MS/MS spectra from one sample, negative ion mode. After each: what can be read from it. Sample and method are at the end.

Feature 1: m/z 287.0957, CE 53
64.9486,0.03
79.9577,1.00
80.9657,0.18 HO3S-
91.9728,0.04
91.9775,0.04
183.9326,0.03
259.7802,0.03
287.0966,0.22 precursor
C13H19O5S-; most likely C13H20O5S as [M-H]-. No structure assigned. Retention 2.3 min.

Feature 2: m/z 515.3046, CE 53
66.8869,0.03
79.9578,0.56
95.9534,0.20
96.9611,0.99 HO4S-
124.0688,0.04
357.1252,0.04
515.3055,1.00 precursor
C27H47O7S-; most likely C27H48O7S as [M-H]-. No structure assigned. Likely class: Steroids and steroid derivatives. Retention 2.3 min.
Candidates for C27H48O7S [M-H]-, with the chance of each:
5% CC(C)C(CCC(C)C1CC(O)C2C3CC(O)C4CC(O)CCC4(C)C3CCC12C)OS(=O)(=O)O
4% CC(CCCC(C)C1CCC2C3C(O)CC4C(O)C(O)CCC4(C)C3CCC12C)COS(=O)(=O)O
4% CC(CCCC(C)C1CCC2C1(C)CCC1C3(C)CCC(O)CC3CC(O)C12O)COS(=O)(=O)O
3% CC(CO)CCCC(C)C1CCC2C3C(O)CC4C(O)C(OS(=O)(=O)O)CCC4(C)C3CCC12C
84% not listed

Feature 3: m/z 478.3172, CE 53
71.0141,0.38 C3H3O2-
88.0412,0.55 C3H6NO2-
115.1196,0.18
268.2243,0.21
388.2858,0.25 C24H38NO3- (C3H6O3 lost)
406.2941,0.23
478.3192,1.00 precursor
Tentatively CC(CCC(=O)NCCC(=O)O)C1CCC2C3C(O)CC4CC(O)CCC4(C)C3CC(O)C12C or a related isomer (C27H45NO6, [M-H]-). Likely class: Steroids and steroid derivatives. Retention 2.3 min.
Candidates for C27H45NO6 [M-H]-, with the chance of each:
35% CC(CCC(=O)NCCC(=O)O)C1CCC2C3C(O)CC4CC(O)CCC4(C)C3CC(O)C12C
5% CC(CCC(=O)NCCC(=O)O)C1CCC2C3C(O)C(O)C4CC(O)CCC4(C)C3CCC12C (in silico)
60% not listed

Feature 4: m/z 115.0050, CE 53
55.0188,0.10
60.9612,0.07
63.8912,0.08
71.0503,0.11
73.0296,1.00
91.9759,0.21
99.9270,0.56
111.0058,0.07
No annotation. Retention 2.8 min.

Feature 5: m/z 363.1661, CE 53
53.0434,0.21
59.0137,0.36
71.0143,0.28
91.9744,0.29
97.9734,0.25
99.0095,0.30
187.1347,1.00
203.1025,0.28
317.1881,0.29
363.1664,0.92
Losses from the precursor: C6H8O6 to 187.1347. Ranked ion formulas (unconfirmed): C16H27O9-, score 0.65. If C16H27O9-: fragments: 187.1347 C10H19O3-, 99.0095 C4H3O3-, 71.0143 C3H3O2-, 59.0137 C2H3O2-. Retention 3.0 min.

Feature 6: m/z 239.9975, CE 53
79.9577,0.48
80.9656,0.06 HO3S-
119.0517,0.13
134.0624,0.11
146.0257,0.15
147.0338,0.88 C8H5NO2-•
160.0421,0.02
161.0491,0.04
162.0572,1.00
C9H6NO5S-; most likely C9H7NO5S as [M-H]-. No structure assigned. This scan alone may not settle the call. Retention 3.1 min.

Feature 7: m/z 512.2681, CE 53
79.9578,1.00
91.9725,0.13
106.9822,0.12 C2H3O3S-
226.2144,0.11
Tentatively CC(C=CC(=O)NCCS(=O)(=O)O)C1CCC2C3C(O)C(O)C4CC(O)CCC4(C)C3CCC12C or a related isomer (C26H43NO7S, [M-H]-). Retention 3.3 min.
Candidates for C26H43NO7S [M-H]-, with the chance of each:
12% CC(CCC(=O)NCCS(=O)(=O)O)C1CCC2C3C(O)CC4CC(=O)CCC4(C)C3CC(O)C12C
4% CC(C=CC(=O)NCCS(=O)(=O)O)C1CCC2C3C(O)C(O)C4CC(O)CCC4(C)C3CCC12C
84% not listed

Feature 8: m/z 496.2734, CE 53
79.9577,1.00
80.9657,0.09 HO3S-
90.9896,0.07
171.1343,0.07
206.7648,0.07
208.2571,0.09
352.8312,0.07
369.0335,0.08
483.1710,0.07
496.2734,0.99 precursor
Best ion formula, uncertain: C26H42NO6S-. Retention 3.4 min.
Candidates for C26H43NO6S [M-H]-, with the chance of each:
6% O=C(CCCCCCCCCCCCCCCCc1ccc2c(c1)OCO2)NCCS(=O)(=O)O (in silico)
4% CCCCCCCCCCCCC(OC(=O)NCCCS(=O)(=O)O)c1ccc2c(c1)CCCO2
90% not listed

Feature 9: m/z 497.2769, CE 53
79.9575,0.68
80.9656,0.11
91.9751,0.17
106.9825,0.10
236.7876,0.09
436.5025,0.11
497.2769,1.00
Best ion formula, uncertain: C26H42NO6S-. The selected precursor is its M+1 isotope peak. Retention 4.3 min.

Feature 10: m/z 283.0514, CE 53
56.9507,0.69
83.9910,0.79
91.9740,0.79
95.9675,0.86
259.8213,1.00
Reads as inorganic or metal-containing ion. Retention 5.1 min.

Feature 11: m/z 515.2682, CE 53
79.9577,1.00
80.9576,0.03
80.9657,0.16 HO3S-
81.9536,0.43
81.9614,0.05
82.9614,0.05
106.9819,0.11 C2H3O3S-
124.0089,0.04
189.1940,0.03
322.0110,0.03
Best ion formula, uncertain: C26H43O8S-. Likely class: Steroids and steroid derivatives. The spectrum may be mixed. Retention 5.9 min.
Candidates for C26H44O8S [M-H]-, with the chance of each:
22% CC(CCC(=O)OCCS(=O)(=O)O)C1CCC2C3C(O)CC4CC(O)CCC4(C)C3CC(O)C12C
3% CC(CCC(=O)OCCS(=O)(=O)O)C1CCC2C3C(O)C(O)C4CC(O)CCC4(C)C3CCC12C (in silico)
75% not listed

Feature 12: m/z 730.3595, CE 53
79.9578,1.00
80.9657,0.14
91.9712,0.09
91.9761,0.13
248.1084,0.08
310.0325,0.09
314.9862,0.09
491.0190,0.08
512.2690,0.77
Ranked ion formulas (unconfirmed): C43H56NO5S2-, score 0.33. Retention 6.0 min.

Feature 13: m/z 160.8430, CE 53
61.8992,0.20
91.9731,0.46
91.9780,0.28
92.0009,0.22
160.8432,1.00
Reads as inorganic or metal-containing ion. Retention 6.4 min.

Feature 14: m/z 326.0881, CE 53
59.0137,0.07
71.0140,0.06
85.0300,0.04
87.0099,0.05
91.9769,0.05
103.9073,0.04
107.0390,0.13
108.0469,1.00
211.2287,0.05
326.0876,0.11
Unassigned. Retention 6.8 min.

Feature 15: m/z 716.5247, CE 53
75.1052,0.27
78.9594,0.56 O3P-
91.9734,1.00
140.0139,0.35
255.2328,0.50 C16H31O2-
281.2487,0.64 C18H33O2-
425.8431,0.34
455.5131,0.37
558.5034,0.37 C33H69NO3P-
716.5286,0.78 precursor
Best ion formula, uncertain: C39H75NO8P-. Likely class: Glycerophospholipids. Retention 7.2 min.

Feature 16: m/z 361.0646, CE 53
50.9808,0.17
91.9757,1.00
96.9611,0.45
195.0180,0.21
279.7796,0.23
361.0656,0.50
Reads as inorganic or metal-containing ion. Retention 7.2 min.

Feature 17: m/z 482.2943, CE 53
63.9624,1.00
64.9704,0.23 HO2S-
132.9186,0.10
138.1447,0.10
372.2921,0.65 C24H38NO2-
390.3022,0.26 C24H40NO3- (C2H4O2S lost)
482.2958,0.95 precursor
Best ion formula, uncertain: C26H44NO5S-. Retention 7.6 min.

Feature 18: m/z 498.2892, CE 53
63.9624,0.97
64.9701,0.24 HO2S-
91.9763,0.13
97.9305,0.05
368.2603,0.13 C24H34NO2-
373.1151,0.05
374.2729,0.11
386.2699,0.29 C24H36NO3-
404.2807,0.54 C24H38NO4- (C2H6O2S lost)
498.2895,1.00 precursor
Best ion formula, uncertain: C26H44NO6S-. Retention 8.1 min.

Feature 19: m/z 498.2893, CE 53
63.9624,0.82
64.9703,0.21 HO2S-
91.9754,0.16
218.7775,0.04
228.1147,0.05
370.2761,0.18 C24H36NO2-
388.2871,0.27 C24H38NO3-
406.2960,0.11 C24H40NO4- (C2H4O2S lost)
455.7296,0.04
498.2893,1.00 precursor
Best ion formula, uncertain: C26H44NO6S-. Likely class: Steroids and steroid derivatives. Retention 8.4 min.

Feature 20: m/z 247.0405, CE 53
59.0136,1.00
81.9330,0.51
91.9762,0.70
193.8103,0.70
Reads as inorganic or metal-containing ion. Retention 9.4 min.

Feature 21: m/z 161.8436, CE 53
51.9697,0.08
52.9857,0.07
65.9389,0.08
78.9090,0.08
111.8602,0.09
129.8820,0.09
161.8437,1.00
Reads as inorganic or metal-containing ion. Retention 10.0 min.

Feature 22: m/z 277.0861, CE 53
95.0120,0.19
128.0367,1.00 C5H6NO3-
148.0454,0.36
223.1986,0.19
277.0872,0.44 precursor
Best ion formula, uncertain: C10H17N2O5S-. Likely class: Carboxylic acids and derivatives. Retention 10.8 min.

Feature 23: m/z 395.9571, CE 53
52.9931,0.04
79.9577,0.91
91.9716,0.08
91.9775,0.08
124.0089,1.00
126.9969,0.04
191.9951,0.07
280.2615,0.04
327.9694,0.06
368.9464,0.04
Reads as inorganic or metal-containing ion. Retention 11.3 min.

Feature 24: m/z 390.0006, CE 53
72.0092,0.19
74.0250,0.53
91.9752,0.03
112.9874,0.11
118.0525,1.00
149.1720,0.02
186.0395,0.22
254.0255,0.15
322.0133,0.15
No annotation. Retention 11.3 min.

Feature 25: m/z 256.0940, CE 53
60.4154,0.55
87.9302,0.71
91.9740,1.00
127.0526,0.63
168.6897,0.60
Best ion formula, uncertain: C10H14N3O5-. Another ion of the same compound would help confirm this. Much of the strong signal is not assigned to this ion. Retention 13.1 min.

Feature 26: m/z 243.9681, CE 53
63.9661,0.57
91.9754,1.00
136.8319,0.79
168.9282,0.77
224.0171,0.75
Reads as inorganic or metal-containing ion. Retention 14.5 min.

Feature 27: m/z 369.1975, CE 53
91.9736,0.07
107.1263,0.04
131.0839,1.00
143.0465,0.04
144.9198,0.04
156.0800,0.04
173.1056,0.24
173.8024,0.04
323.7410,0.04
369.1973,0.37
Best ion formula, uncertain: C12H26N8NaO4-. Another ion of the same compound would help confirm this. Retention 16.5 min.

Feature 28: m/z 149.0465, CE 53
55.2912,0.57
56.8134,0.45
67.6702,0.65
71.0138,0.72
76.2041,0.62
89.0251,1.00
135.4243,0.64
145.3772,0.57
Best ion formula, uncertain: C6H5N4O-. Another ion of the same compound would help confirm this. Much of the strong signal is not assigned to this ion. Retention 17.3 min.

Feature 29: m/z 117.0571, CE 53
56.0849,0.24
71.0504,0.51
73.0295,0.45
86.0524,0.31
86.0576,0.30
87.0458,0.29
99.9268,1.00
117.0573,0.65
No confident match or formula. The spectrum may be mixed. Retention 18.0 min.

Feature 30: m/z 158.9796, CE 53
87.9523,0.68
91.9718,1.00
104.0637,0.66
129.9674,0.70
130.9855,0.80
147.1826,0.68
Reads as inorganic or metal-containing ion. Retention 19.0 min.

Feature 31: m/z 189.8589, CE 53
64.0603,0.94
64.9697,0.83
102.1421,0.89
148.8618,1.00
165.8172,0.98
Reads as inorganic or metal-containing ion. Retention 20.9 min.

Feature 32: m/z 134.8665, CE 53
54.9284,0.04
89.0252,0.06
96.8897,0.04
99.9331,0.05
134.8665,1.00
Reads as inorganic or metal-containing ion. Retention 21.4 min.

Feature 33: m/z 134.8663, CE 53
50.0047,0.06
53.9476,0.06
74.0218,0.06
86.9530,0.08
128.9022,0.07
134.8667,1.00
Reads as inorganic or metal-containing ion. Retention 22.6 min.

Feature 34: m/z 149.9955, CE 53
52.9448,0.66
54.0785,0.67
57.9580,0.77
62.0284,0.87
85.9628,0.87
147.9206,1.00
Reads as inorganic or metal-containing ion. Retention 22.6 min.

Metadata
Organism: Rattus norvegicus
Instrument: Thermo Q Exactive Orbitrap
Preparation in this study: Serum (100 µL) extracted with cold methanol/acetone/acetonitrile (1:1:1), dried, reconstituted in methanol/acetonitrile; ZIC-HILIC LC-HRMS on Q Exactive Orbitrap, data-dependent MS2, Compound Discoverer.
Dose: 15 mg/kg/day
Treatment: fluoxetine
Time: 3 weeks treatment
Material: serum
Health: control (group housed)
Study: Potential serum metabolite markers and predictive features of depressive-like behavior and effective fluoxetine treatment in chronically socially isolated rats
